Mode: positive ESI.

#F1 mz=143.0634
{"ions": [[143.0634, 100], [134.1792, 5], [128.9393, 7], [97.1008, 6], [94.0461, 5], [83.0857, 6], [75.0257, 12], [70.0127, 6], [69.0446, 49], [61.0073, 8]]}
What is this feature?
C6H11N2S+; most likely C6H10N2S as [M+H]+. No structure assigned. (p = 0.87). RT 12.0 min.
Assigned peaks: 143.0634 C6H11N2S+ (precursor); 83.0857 C6H11+ (loss of N2S); 75.0257 C3H7S+ (loss of C3H4N2); 69.0446 C3H5N2+ (loss of C3H6S)
Structure candidates for C6H10N2S [M+H]+, most likely first: 3-imidazol-1-ylpropane-1-thiol, SCCCn1ccnc1: 0.17; 1-imidazol-1-ylpropane-2-thiol, CC(S)Cn1ccnc1: 0.04; not listed: 0.79

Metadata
The study covers: Aspergillaceae sp., Meruliaceae sp.
Acquired on: Q Exactive Plus
Study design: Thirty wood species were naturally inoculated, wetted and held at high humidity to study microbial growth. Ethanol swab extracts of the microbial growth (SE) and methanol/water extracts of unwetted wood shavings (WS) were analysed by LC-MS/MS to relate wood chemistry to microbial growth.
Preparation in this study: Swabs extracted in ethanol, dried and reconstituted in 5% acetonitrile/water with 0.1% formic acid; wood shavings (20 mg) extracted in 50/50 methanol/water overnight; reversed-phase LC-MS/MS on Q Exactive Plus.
Sample: material: surface swab of wetted wood coupon (microbial growth); method: reverse phase LC-MS/MS, Q Exactive Plus; extract: ethanol swab extract
Study: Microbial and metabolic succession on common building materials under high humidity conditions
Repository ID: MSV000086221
